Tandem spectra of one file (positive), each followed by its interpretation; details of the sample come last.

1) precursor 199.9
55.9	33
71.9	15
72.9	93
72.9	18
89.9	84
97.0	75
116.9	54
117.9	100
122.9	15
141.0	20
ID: Likely inorganic or metal-containing ion. Observed at 16.8 min.

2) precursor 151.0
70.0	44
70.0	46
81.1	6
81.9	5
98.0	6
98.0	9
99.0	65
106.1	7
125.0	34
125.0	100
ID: Likely inorganic or metal-containing ion. Observed at 10.2 min.

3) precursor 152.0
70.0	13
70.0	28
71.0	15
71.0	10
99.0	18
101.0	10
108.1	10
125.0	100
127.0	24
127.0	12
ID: Likely inorganic or metal-containing ion. A better scan would help confirm this. Observed at 11.1 min.

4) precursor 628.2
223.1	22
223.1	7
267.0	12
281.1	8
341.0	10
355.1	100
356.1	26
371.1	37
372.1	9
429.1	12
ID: Likely siloxane background ion. Observed at 12.6 min.

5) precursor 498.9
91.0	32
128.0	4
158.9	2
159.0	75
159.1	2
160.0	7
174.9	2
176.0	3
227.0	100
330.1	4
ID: Likely inorganic or metal-containing ion. Observed at 16.5 min.

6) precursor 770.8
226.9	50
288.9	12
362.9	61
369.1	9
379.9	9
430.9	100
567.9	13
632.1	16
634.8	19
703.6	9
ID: Reads as salt cluster ion (C11H7O18F6Na10+). A better scan would help confirm this. Observed at 16.5 min.

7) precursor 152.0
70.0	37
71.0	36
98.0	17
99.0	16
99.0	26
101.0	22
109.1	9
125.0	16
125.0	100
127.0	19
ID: Likely inorganic or metal-containing ion. Observed at 11.7 min.

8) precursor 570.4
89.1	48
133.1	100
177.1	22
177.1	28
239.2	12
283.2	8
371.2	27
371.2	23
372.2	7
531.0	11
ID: Best ion formula, uncertain: C32H60NO7+. Observed at 10.9 min.

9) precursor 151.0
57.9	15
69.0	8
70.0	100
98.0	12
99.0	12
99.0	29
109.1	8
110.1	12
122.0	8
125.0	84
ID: Likely inorganic or metal-containing ion. A better scan would help confirm this. Observed at 9.9 min.

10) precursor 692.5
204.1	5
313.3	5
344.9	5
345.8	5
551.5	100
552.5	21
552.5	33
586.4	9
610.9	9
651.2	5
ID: Likely inorganic or metal-containing ion. Observed at 11.3 min.

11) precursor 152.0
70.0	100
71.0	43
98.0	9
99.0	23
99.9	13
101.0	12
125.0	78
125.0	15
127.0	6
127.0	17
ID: Likely inorganic or metal-containing ion. Observed at 11.1 min.

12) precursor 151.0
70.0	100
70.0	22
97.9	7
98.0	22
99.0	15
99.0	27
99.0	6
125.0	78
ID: Likely inorganic or metal-containing ion. Observed at 10.6 min.

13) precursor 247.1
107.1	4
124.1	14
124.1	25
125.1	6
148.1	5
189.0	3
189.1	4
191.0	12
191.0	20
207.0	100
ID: Likely siloxane background ion. Observed at 13.2 min.

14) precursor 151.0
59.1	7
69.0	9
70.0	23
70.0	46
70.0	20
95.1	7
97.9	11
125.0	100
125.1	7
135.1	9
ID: Likely inorganic or metal-containing ion. A better scan would help confirm this. Observed at 9.6 min.

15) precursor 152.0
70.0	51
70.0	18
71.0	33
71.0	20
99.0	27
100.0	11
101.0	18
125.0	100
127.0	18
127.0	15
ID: Likely inorganic or metal-containing ion. Observed at 11.7 min.

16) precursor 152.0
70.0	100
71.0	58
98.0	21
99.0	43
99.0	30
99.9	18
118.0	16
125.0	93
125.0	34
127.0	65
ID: Likely inorganic or metal-containing ion. Observed at 10.6 min.

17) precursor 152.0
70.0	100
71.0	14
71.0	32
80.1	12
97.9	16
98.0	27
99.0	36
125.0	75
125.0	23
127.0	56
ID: Likely inorganic or metal-containing ion. Observed at 10.3 min.

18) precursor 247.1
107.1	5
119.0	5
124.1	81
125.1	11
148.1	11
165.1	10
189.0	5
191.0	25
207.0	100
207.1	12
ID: Likely siloxane background ion. Observed at 11.9 min.

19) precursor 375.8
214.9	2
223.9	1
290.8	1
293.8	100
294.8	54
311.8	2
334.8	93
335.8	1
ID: Likely inorganic or metal-containing ion. Observed at 16.6 min.

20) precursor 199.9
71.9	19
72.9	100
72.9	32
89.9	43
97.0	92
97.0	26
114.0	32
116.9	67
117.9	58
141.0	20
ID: Likely inorganic or metal-containing ion. Observed at 16.8 min.

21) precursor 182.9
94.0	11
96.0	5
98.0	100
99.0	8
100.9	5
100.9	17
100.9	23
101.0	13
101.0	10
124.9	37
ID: Likely inorganic or metal-containing ion. Observed at 16.9 min.

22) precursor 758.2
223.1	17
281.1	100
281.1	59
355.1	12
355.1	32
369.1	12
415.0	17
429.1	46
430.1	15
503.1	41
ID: Likely siloxane background ion. A better scan would help confirm this. Observed at 15.3 min.

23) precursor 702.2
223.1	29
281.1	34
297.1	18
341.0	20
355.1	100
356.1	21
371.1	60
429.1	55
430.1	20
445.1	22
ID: Likely siloxane background ion. Observed at 13.2 min.

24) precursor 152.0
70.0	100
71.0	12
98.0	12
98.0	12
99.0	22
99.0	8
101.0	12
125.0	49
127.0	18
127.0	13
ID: Likely inorganic or metal-containing ion. Observed at 10.8 min.

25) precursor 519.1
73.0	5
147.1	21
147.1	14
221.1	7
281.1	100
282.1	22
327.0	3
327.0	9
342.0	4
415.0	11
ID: Likely siloxane background ion. Observed at 11.9 min.

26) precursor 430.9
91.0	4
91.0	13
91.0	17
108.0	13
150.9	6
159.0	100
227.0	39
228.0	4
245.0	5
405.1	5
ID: Likely inorganic or metal-containing ion. Observed at 16.5 min.

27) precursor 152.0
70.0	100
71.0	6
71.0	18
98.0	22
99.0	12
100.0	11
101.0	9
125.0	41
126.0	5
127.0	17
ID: Likely inorganic or metal-containing ion. Observed at 10.5 min.

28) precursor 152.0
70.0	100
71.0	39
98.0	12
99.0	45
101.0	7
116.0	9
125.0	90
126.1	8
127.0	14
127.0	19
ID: Likely inorganic or metal-containing ion. Observed at 11.4 min.

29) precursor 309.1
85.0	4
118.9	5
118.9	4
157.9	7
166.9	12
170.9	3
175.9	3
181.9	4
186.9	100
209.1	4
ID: Likely inorganic or metal-containing ion. Observed at 16.6 min.

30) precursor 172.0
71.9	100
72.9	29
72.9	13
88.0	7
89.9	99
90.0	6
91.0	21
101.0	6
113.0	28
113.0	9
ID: Likely inorganic or metal-containing ion. Observed at 16.7 min.

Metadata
Source given for the study: cover crops
Preparation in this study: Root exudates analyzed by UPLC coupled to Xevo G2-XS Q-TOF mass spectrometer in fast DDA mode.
Material: root exudate
Study: CoverCrop RootExudates LCMS/MS DDA
